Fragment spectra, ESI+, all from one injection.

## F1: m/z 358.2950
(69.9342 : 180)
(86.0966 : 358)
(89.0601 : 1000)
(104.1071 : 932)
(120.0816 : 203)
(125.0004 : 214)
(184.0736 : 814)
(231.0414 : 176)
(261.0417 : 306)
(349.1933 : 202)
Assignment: Low-mass fragments fit 104.1071 C5H14NO+, 89.0601 C4H9O2+, 86.0966 C5H12N+. Commonly read as 104.1071 (choline), 89.0601 (polyethylene glycol unit), though other structures fit. It comes off at 3.7 min.

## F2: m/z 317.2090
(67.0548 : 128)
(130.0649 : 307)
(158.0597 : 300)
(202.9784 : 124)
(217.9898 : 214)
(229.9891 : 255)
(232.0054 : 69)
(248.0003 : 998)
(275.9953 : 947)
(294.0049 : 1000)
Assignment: Low-mass fragments fit 67.0548 C5H7+. It comes off at 3.5 min.

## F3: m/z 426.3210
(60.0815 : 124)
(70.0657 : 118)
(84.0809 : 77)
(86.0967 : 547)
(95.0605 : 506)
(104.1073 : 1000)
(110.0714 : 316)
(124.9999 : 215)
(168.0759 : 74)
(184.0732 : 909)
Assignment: Low-mass fragments fit 104.1073 C5H14NO+, 95.0605 C5H7N2+, 86.0967 C5H12N+. Commonly read as 104.1073 (choline), though other structures fit. It comes off at 3.5 min.

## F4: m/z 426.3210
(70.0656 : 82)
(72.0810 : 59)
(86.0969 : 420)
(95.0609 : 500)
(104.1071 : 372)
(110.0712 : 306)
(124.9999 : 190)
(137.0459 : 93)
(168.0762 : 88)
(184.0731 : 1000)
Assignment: Low-mass fragments fit 104.1071 C5H14NO+, 95.0609 C5H7N2+, 86.0969 C5H12N+. Commonly read as 104.1071 (choline), though other structures fit. It comes off at 3.5 min.

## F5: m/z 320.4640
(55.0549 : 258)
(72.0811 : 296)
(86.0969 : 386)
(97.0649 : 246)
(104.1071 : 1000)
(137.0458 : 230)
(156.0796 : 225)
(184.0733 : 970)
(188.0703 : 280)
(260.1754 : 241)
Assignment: Low-mass fragments fit 104.1071 C5H14NO+, 86.0969 C5H12N+, 72.0811 C4H10N+. Commonly read as 104.1071 (choline), though other structures fit. It comes off at 3.7 min.

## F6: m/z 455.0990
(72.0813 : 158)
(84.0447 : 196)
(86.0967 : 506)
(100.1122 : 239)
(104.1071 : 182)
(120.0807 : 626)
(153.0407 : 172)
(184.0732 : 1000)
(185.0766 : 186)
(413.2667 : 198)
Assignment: Low-mass fragments fit 100.1122 C6H14N+, 86.0967 C5H12N+, 84.0447 C4H6NO+. Commonly read as 84.0447 (glutamate or glutamine fragment), though other structures fit. It comes off at 3.6 min.

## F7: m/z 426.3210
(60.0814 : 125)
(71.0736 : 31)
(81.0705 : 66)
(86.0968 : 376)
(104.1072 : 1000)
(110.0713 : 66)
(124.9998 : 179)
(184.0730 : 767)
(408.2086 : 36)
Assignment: Low-mass fragments fit 104.1072 C5H14NO+, 86.0968 C5H12N+, 60.0814 C3H10N+. Commonly read as 104.1072 (choline), though other structures fit. It comes off at 3.7 min.

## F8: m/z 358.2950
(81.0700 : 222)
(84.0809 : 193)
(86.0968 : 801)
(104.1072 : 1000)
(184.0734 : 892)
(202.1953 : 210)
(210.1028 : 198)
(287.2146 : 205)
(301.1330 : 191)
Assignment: Low-mass fragments fit 104.1072 C5H14NO+, 86.0968 C5H12N+, 81.0700 C6H9+. Commonly read as 104.1072 (choline), though other structures fit. It comes off at 3.7 min.

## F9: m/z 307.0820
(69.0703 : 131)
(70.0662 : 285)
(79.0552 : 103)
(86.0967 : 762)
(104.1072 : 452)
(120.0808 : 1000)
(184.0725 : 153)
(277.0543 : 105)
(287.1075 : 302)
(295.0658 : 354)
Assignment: Low-mass fragments fit 104.1072 C5H14NO+, 86.0967 C5H12N+, 70.0662 C4H8N+. Commonly read as 104.1072 (choline), 70.0662 (proline immonium), though other structures fit. It comes off at 3.7 min.

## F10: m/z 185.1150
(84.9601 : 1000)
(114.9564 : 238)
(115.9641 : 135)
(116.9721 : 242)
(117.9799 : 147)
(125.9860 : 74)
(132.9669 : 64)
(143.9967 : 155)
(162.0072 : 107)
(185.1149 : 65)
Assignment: Reads as inorganic or metal-containing ion. It comes off at 3.7 min.

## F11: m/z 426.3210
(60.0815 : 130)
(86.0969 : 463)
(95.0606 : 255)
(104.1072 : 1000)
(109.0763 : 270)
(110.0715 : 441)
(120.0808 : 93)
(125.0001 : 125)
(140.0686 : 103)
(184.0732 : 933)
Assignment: Low-mass fragments fit 109.0763 C6H9N2+, 104.1072 C5H14NO+, 86.0969 C5H12N+. Commonly read as 104.1072 (choline), though other structures fit. It comes off at 3.6 min.

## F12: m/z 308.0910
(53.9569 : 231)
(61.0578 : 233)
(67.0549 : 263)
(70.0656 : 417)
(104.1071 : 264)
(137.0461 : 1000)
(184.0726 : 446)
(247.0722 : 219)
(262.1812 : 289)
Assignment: Low-mass fragments fit 104.1071 C5H14NO+, 70.0656 C4H8N+, 67.0549 C5H7+. Commonly read as 104.1071 (choline), 70.0656 (proline immonium), though other structures fit. It comes off at 3.5 min.

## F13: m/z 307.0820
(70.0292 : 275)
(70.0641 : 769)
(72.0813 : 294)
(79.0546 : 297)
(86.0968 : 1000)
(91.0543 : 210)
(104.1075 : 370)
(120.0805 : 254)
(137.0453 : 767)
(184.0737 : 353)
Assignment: Low-mass fragments fit 104.1075 C5H14NO+, 86.0968 C5H12N+, 70.0641 C4H8N+. Commonly read as 104.1075 (choline), 70.0641 (proline immonium), though other structures fit. It comes off at 3.6 min.

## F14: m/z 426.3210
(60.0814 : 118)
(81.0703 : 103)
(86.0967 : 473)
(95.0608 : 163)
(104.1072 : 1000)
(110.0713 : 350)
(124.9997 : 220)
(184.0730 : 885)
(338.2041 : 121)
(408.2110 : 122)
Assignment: Low-mass fragments fit 104.1072 C5H14NO+, 95.0608 C5H7N2+, 86.0967 C5H12N+. Commonly read as 104.1072 (choline), though other structures fit. It comes off at 3.7 min.

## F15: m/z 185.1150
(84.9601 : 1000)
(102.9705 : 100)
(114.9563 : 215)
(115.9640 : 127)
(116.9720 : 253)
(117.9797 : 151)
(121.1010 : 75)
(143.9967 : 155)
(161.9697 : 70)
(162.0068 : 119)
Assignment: Reads as inorganic or metal-containing ion. A better scan would help confirm this. It comes off at 3.5 min.

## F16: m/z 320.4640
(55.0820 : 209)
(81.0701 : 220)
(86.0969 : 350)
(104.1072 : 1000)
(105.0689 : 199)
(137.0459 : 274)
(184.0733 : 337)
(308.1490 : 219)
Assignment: Low-mass fragments fit 104.1072 C5H14NO+, 86.0969 C5H12N+, 81.0701 C6H9+. Commonly read as 104.1072 (choline), though other structures fit. It comes off at 3.7 min.

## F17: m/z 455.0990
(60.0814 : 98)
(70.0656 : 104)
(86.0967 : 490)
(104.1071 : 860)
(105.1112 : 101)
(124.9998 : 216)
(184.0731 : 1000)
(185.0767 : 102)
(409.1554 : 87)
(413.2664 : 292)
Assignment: Low-mass fragments fit 104.1071 C5H14NO+, 86.0967 C5H12N+, 70.0656 C4H8N+. Commonly read as 104.1071 (choline), though other structures fit. It comes off at 3.7 min.

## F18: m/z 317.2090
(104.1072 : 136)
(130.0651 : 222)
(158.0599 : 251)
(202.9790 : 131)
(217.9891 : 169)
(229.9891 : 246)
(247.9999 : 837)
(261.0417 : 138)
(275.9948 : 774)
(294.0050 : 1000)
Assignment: Low-mass fragments fit 104.1072 C5H14NO+. It comes off at 3.5 min.

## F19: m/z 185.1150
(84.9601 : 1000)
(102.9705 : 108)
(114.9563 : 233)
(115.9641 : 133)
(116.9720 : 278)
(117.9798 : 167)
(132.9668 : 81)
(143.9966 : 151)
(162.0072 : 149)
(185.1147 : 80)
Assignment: Reads as inorganic or metal-containing ion. A better scan would help confirm this. It comes off at 3.6 min.

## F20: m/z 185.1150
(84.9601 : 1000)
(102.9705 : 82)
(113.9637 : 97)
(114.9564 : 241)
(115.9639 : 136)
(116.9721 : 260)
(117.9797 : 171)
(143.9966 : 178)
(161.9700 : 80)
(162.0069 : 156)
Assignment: Reads as inorganic or metal-containing ion. It comes off at 3.5 min.

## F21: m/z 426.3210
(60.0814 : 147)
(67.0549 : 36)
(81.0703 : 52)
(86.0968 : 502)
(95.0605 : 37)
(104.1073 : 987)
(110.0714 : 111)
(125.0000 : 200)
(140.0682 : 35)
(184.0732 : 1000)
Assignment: Low-mass fragments fit 104.1073 C5H14NO+, 86.0968 C5H12N+, 60.0814 C3H10N+. Commonly read as 104.1073 (choline), though other structures fit. It comes off at 3.7 min.

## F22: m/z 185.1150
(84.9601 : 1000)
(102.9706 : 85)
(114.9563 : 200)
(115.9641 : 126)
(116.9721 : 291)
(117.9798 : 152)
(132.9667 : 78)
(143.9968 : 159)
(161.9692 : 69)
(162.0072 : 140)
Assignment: Reads as inorganic or metal-containing ion. It comes off at 3.7 min.

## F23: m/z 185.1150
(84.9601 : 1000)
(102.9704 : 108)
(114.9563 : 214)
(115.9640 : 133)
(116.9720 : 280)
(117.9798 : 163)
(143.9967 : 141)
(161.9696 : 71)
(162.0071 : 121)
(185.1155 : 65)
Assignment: Reads as inorganic or metal-containing ion. A better scan would help confirm this. It comes off at 3.6 min.

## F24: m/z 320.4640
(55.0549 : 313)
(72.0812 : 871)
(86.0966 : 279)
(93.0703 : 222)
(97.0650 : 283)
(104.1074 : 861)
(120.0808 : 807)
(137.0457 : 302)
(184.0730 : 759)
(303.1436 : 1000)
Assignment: Low-mass fragments fit 104.1074 C5H14NO+, 72.0812 C4H10N+, 55.0549 C4H7+. Commonly read as 104.1074 (choline), though other structures fit. It comes off at 3.6 min.

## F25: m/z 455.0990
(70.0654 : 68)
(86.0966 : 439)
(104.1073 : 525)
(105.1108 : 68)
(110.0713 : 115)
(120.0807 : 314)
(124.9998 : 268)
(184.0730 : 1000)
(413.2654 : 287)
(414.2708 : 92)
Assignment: Low-mass fragments fit 104.1073 C5H14NO+, 86.0966 C5H12N+, 70.0654 C4H8N+. Commonly read as 104.1073 (choline), though other structures fit. It comes off at 3.7 min.

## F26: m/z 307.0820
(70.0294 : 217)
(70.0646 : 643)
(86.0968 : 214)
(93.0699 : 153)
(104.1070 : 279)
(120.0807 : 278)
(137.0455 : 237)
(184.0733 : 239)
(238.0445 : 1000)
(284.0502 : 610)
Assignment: Low-mass fragments fit 104.1070 C5H14NO+, 70.0646 C4H8N+, 70.0294 C3H4NO+. Commonly read as 104.1070 (choline), 70.0646 (proline immonium), though other structures fit. It comes off at 3.5 min.

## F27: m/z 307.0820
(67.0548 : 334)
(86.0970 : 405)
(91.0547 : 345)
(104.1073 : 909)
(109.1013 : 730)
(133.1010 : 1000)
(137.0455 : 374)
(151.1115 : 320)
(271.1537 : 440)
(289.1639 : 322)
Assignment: Tentative composition C16H11N4O3+. This spectrum alone may not be enough to confirm it. It comes off at 3.6 min.

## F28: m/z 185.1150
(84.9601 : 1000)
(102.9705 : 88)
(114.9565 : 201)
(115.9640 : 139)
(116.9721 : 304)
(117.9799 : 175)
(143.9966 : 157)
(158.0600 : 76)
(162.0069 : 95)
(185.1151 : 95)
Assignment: Reads as inorganic or metal-containing ion. A better scan would help confirm this. It comes off at 3.5 min.

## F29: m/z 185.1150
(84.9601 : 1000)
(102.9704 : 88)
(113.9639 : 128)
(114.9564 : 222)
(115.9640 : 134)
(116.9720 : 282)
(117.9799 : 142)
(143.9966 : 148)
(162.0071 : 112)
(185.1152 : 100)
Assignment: Reads as inorganic or metal-containing ion. It comes off at 3.6 min.

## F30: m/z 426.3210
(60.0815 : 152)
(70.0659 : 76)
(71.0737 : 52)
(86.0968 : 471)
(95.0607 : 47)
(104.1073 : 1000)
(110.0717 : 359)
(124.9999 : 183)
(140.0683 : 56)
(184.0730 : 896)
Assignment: Low-mass fragments fit 104.1073 C5H14NO+, 86.0968 C5H12N+, 60.0815 C3H10N+. Commonly read as 104.1073 (choline), though other structures fit. It comes off at 3.5 min.

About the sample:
Source: Papio
MS platform: Q Exactive
Preparation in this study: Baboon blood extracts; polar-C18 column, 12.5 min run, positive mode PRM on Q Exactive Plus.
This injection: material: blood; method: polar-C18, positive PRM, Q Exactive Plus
Title: Massive UTEP BB Pos PRM 04192019
